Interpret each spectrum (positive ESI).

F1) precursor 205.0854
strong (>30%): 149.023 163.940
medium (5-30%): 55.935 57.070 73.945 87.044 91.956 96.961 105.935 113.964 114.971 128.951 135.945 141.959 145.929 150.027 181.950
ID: Tentatively Monobutyl phthalate, CCCCOC(=O)c1ccccc1C(=O)O or a related isomer (C12H14O4, [M+H-H2O]+). Some main peaks are unassigned, so the spectrum may be mixed. Elutes at 885 s.

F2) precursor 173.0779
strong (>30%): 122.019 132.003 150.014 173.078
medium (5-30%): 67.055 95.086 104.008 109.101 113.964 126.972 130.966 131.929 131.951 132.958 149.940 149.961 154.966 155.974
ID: The ion is C6H14NaO4+. This ion alone may not settle the call. Some main peaks are unassigned, so the spectrum may be mixed. Elutes at 886 s.

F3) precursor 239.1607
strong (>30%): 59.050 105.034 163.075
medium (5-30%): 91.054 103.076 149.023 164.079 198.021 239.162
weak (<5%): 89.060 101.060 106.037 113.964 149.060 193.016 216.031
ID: Tentative composition C12H24NaO3+. The call may need more than this one scan. Elutes at 888 s.

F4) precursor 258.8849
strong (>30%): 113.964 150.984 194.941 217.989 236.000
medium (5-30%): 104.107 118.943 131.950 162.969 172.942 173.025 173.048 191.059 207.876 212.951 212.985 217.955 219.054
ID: Likely inorganic or metal-containing ion. Confidence 0.80. Elutes at 887 s.

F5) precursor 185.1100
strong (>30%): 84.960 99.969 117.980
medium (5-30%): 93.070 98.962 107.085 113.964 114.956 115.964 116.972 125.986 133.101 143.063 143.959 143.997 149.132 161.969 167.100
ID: Neutral losses: C3H6 to 143.063. Small ions: 149.132 C11H17+, 107.085 C8H11+, 93.070 C7H9+. Elutes at 886 s.

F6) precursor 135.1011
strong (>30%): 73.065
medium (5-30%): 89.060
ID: [M+H]+ of C6H14O3, probably 2-(2-Ethoxyethoxy)ethanol, CCOCCOCCO. Confidence 0.80. Elutes at 886 s.
Possible structures for C6H14O3 [M+H]+ (probability): 2-(2-Ethoxyethoxy)ethanol, CCOCCOCCO 80% | something else 20%
Annotated peaks: 89.060: C4H9O2+ (loss of C2H6O) | 73.065: C4H9O+ (loss of C2H6O2)

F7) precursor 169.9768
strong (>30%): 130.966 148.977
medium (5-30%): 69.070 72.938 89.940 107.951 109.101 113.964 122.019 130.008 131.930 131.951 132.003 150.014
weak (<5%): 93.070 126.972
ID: Reads as iron adduct ion (FeC4H6N2O2+). Confidence 0.97. Elutes at 886 s.

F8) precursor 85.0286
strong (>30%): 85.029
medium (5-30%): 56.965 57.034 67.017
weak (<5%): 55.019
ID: Ion C4H5O2+, likely [M+H]+ of C4H4O2; structure open. Confidence 0.75. Elutes at 890 s.
Annotated peaks: 85.029: C4H5O2+ precursor | 67.017: C4H3O+ (loss of H2O) | 57.034: C3H5O+ (loss of CO) | 55.019: C3H3O+ (loss of CH2O)

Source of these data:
The study covers: Bacteria, Fungi
Instrument: Q Exactive Plus
Preparation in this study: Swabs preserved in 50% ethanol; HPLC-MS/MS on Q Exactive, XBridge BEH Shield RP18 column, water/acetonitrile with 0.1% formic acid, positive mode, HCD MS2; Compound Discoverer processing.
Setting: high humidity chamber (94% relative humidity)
Material: building material coupon swab
Project: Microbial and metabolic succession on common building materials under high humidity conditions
